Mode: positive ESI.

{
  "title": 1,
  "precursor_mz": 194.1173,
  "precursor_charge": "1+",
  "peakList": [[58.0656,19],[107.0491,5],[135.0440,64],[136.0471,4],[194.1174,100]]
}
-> [M]+ of C11H16NO2; a weak lead is (4-carboxyphenyl)methyl-trimethylazanium, C[N+](C)(C)Cc1ccc(C(=O)O)cc1 or something close to it. (p = 0.52). tR 3 s.
Annotated peaks: 194.1174 C11H16NO2+ precursor; 135.0440 C8H7O2+; 107.0491 C7H7O+; 58.0656 C3H8N+
Possible structures for C11H16NO2 [M]+ (probability): (4-carboxyphenyl)methyl-trimethylazanium, C[N+](C)(C)Cc1ccc(C(=O)O)cc1 (0.35); (3-carboxyphenyl)methyl-trimethylazanium, C[N+](C)(C)Cc1cccc(C(=O)O)c1 (0.06); something else (0.59)

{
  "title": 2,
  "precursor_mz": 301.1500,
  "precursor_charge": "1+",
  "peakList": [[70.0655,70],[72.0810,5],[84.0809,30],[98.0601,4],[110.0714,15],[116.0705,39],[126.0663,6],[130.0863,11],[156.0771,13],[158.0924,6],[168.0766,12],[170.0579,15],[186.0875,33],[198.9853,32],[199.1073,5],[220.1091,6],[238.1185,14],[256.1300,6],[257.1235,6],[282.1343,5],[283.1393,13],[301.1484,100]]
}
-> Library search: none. Candidate ion formulas, none certain: C12H21N4O5+ (86% of fragment height). Top candidate: [M+H]+ of C12H20N4O5. Assuming C12H21N4O5+: peaks explained: 283.1393 C12H19N4O4+, 257.1235 C10H17N4O4+, 256.1300 C11H18N3O4+, 238.1185 C11H16N3O3+, 199.1073 C9H15N2O3+, 186.0875 C7H12N3O3+, 168.0766 C7H10N3O2+, 158.0924 C6H12N3O2+, 156.0771 C6H10N3O2+, 130.0863 C6H12NO2+, 126.0663 C5H8N3O+, 116.0705 C5H10NO2+, 110.0714 C5H8N3+, 98.0601 C5H8NO+, 84.0809 C5H10N+, 72.0810 C4H10N+, 70.0655 C4H8N+. Losses from the precursor: H2O to 283.1393. tR 19 s.

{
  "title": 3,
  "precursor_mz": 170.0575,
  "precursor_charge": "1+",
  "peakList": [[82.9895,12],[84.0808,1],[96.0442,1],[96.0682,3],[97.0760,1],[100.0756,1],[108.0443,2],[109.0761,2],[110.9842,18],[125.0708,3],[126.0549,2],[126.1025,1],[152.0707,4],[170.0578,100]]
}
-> [M+K]+ of C6H13NO2; a weak lead is Beta-alanine betaine, C[N+](C)(C)CCC(=O)[O-] or something close to it. Another ion of the same compound would help confirm this. (p = 0.64). tR 16 s.
Annotated peaks: 170.0578 C6H13KNO2+ precursor; 110.9842 C3H4KO2+; 100.0756 C5H10NO+; 84.0808 C5H10N+; 82.9895 C2H4KO+

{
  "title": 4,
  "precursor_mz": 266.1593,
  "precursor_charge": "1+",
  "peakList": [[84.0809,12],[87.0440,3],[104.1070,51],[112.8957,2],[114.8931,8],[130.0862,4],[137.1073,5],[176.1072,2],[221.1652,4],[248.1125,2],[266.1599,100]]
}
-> [M]+ of C11H24NO6; a weak lead is C[N+](C)(C)CCOC1OC(CO)C(O)C(O)C1O or something close to it. (p = 0.50). tR 15 s.
Annotated peaks: 266.1599 C11H24NO6+ precursor; 176.1072 C11H14NO+; 130.0862 C6H12NO2+; 104.1070 C5H14NO+; 87.0440 C4H7O2+; 84.0809 C5H10N+
Possible structures for C11H24NO6 [M]+ (probability): C[N+](C)(C)CCOC1OC(CO)C(O)C(O)C1O (0.40); something else (0.60)

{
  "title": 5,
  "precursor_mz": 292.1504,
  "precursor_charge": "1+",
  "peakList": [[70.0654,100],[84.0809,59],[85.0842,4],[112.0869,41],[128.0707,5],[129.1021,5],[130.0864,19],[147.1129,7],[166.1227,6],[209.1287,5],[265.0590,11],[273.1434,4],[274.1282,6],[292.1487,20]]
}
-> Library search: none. No confident formula. Losses from the precursor: C6H12O6 to 112.0869. Small ions: 166.1227 C10H16NO+, 147.1129 C6H15N2O2+, 130.0864 C6H12NO2+, 112.0869 C5H10N3+, 84.0809 C5H10N+, 70.0654 C4H8N+. Often a marker: 84.0809 (lysine or pipecolate immonium), 70.0654 (proline immonium); isomers are possible. tR 20 s.

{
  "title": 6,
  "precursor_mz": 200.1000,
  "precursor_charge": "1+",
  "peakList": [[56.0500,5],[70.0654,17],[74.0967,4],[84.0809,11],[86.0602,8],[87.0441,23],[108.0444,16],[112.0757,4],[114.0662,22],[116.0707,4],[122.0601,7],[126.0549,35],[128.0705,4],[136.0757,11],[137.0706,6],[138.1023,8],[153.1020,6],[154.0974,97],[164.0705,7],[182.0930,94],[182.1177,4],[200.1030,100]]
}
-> Likely formula C8H13N3O3 ([M+H]+, ion C8H14N3O3+). (p = 0.82). tR 21 s.
Annotated peaks: 200.1030 C8H14N3O3+ precursor; 182.0930 C8H12N3O2+; 154.0974 C7H12N3O+; 138.1023 C7H12N3+; 137.0706 C7H9N2O+; 128.0705 C6H10NO2+; 126.0549 C6H8NO2+; 122.0601 C7H8NO+; 114.0662 C4H8N3O+; 112.0757 C6H10NO+; 108.0444 C6H6NO+; 87.0441 C4H7O2+; 86.0602 C4H8NO+; 84.0809 C5H10N+; 74.0967 C4H12N+; 70.0654 C4H8N+; 56.0500 C3H6N+

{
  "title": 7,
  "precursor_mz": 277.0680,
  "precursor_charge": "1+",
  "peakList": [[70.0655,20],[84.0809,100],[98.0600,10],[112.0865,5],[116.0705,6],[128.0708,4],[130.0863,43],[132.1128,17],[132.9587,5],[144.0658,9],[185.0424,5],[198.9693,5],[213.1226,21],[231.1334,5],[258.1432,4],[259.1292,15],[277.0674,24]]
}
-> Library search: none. No confident formula. Small ions: 144.0658 C6H10NO3+, 130.0863 C6H12NO2+, 116.0705 C5H10NO2+, 98.0600 C5H8NO+, 84.0809 C5H10N+, 70.0655 C4H8N+. Often a marker: 84.0809 (lysine or pipecolate immonium), 70.0655 (proline immonium); isomers are possible. tR 18 s.

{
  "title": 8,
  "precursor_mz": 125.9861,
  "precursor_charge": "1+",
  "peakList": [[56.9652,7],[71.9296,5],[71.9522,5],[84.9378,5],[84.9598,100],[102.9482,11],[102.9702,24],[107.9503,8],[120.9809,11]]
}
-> Likely inorganic or metal-containing ion. (p = 0.80). tR 4 s.

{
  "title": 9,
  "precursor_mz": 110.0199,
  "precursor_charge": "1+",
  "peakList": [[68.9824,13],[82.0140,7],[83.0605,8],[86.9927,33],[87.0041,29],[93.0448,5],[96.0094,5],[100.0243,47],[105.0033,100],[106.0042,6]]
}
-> Likely magnesium adduct ion: MgC2H4N3O+. (p = 0.65). tR 13 s.

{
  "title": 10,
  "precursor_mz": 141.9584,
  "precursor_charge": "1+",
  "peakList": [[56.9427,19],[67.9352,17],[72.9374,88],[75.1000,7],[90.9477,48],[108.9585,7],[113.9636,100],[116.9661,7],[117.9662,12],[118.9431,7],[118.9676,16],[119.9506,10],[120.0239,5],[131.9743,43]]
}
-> Likely inorganic or metal-containing ion. (p = 0.80). tR 3 s.

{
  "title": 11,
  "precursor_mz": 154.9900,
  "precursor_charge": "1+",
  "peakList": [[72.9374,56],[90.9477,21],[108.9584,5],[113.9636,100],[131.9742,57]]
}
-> Likely inorganic or metal-containing ion. (p = 0.80). tR 6 s.

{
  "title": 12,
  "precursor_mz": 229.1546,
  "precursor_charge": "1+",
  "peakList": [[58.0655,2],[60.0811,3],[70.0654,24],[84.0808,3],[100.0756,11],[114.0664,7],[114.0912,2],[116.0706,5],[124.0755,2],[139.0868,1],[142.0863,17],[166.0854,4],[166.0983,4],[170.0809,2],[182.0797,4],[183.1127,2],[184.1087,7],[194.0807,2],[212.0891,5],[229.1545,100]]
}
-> Tentative composition C11H21N2O3+. This scan alone may not settle the call. (p = 0.82). tR 17 s.
Annotated peaks: 229.1545 C11H21N2O3+ precursor; 183.1127 C9H15N2O2+; 170.0809 C8H12NO3+; 166.0983 C10H14O2+•; 166.0854 C9H12NO2+; 142.0863 C7H12NO2+; 139.0868 C7H11N2O+; 124.0755 C7H10NO+; 116.0706 C5H10NO2+; 114.0912 C6H12NO+; 100.0756 C5H10NO+; 84.0808 C5H10N+; 70.0654 C4H8N+; 60.0811 C3H10N+; 58.0655 C3H8N+

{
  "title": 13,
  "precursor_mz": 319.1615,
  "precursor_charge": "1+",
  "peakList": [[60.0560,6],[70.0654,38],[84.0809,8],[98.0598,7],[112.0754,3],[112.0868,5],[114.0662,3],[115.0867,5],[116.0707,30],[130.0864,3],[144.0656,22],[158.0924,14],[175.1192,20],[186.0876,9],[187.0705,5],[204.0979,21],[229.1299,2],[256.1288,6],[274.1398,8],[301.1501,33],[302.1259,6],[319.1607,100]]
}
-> Likely formula C12H22N4O6 ([M+H]+, ion C12H23N4O6+). Likely class: Carboxylic acids and derivatives. (p = 0.85). tR 18 s.
Annotated peaks: 319.1607 C12H23N4O6+ precursor; 301.1501 C12H21N4O5+; 274.1398 C11H20N3O5+; 256.1288 C11H18N3O4+; 229.1299 C9H17N4O3+; 204.0979 C7H14N3O4+; 187.0705 C7H11N2O4+; 186.0876 C7H12N3O3+; 175.1192 C6H15N4O2+; 158.0924 C6H12N3O2+; 144.0656 C6H10NO3+; 130.0864 C6H12NO2+; 116.0707 C5H10NO2+; 115.0867 C5H11N2O+; 114.0662 C4H8N3O+; 112.0868 C5H10N3+; 112.0754 C6H10NO+; 98.0598 C5H8NO+; 84.0809 C5H10N+; 70.0654 C4H8N+
Possible structures for C12H22N4O6 [M+H]+ (probability): Imidazolone A, NC(CCCN=C1NC(=O)C(CC(O)C(O)CO)N1)C(=O)O (0.32); NC1=NC(CC(O)C(O)CO)C(=O)N1CCCC(N)C(=O)O (0.09); N=C1NC(=O)C(CC(O)C(O)CO)N1CCCC(N)C(=O)O (0.07); CC1(O)NC(=NCCCC(N)C(=O)O)NC(C)(C(=O)O)C1O (0.04); something else (0.48)

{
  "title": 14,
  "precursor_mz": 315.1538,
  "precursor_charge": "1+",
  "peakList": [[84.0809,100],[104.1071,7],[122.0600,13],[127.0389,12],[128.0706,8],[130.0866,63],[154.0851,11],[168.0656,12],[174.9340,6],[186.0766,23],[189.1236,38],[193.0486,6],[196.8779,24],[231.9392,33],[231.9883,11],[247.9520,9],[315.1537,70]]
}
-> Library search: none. Candidate ion formulas, none certain: C14H23N2O6+ (64% of fragment height). Small ions: 168.0656 C8H10NO3+, 130.0866 C6H12NO2+, 128.0706 C6H10NO2+, 127.0389 C6H7O3+, 122.0600 C7H8NO+, 104.1071 C5H14NO+, 84.0809 C5H10N+. Often a marker: 84.0809 (lysine or pipecolate immonium); isomers are possible. tR 15 s.

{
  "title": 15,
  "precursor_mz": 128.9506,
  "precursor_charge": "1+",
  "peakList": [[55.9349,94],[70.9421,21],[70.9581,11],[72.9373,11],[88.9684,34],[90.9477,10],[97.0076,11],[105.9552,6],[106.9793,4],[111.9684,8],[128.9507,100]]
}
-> Likely inorganic or metal-containing ion. (p = 0.80). tR 4 s.

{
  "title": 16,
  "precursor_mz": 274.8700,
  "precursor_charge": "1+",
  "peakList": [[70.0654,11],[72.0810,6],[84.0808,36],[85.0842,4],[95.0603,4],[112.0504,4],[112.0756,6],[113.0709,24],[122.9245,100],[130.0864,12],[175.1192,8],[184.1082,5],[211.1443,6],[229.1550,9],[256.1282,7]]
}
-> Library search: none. No confident formula. Small ions: 72.0810 C4H10N+, 70.0654 C4H8N+. tR 16 s.

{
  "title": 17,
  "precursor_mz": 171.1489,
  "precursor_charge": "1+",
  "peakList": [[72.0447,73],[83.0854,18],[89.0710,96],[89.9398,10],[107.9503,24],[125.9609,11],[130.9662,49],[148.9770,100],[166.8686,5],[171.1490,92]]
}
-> Tentative composition C9H19N2O+. tR 3 s.

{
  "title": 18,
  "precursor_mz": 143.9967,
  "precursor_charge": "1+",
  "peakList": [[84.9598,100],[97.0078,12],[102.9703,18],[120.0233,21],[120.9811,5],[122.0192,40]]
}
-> Likely inorganic or metal-containing ion. This scan alone may not settle the call. (p = 0.78). tR 5 s.

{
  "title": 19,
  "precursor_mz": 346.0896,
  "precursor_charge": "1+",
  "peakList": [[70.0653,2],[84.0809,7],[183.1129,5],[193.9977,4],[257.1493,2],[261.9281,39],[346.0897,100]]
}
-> Tentative composition C12H21KNO8+. Another ion of the same compound would help confirm this. tR 15 s.

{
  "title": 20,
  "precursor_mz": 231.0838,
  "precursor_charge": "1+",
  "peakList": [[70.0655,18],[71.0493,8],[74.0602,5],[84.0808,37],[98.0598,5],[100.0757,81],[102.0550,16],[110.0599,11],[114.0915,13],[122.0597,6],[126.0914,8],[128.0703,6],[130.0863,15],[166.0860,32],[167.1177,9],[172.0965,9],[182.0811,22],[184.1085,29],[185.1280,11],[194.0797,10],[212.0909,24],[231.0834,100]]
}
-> Likely inorganic or metal-containing ion. This scan alone may not settle the call. (p = 0.78). tR 18 s.

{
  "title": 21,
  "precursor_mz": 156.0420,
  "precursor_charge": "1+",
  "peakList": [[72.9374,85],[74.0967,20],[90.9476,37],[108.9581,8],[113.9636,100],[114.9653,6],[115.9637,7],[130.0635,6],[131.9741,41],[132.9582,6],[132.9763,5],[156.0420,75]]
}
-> Likely inorganic or metal-containing ion. This scan alone may not settle the call. (p = 0.78). tR 10 s.

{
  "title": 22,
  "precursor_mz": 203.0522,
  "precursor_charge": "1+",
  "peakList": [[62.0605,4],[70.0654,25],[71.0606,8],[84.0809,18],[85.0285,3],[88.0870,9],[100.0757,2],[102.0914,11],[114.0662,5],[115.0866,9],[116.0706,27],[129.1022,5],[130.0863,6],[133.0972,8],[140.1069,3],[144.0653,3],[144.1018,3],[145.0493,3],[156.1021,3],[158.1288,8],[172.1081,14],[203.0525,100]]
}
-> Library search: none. No confident formula. Small ions: 71.0606 C3H7N2+. tR 17 s.

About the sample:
Species: Homo sapiens
Mass spectrometer: Q Exactive
Study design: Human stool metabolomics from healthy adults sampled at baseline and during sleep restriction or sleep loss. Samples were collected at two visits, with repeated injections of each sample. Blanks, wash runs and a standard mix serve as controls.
Treatment: sleep restriction/sleep loss
Extract: ethanol-water (9:1)
Time: visit 1
Method: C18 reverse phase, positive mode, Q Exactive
Material: stool
Data set: ONR Primary - Stool
Tags: metabolomics, GNPS, Humans, Sleep
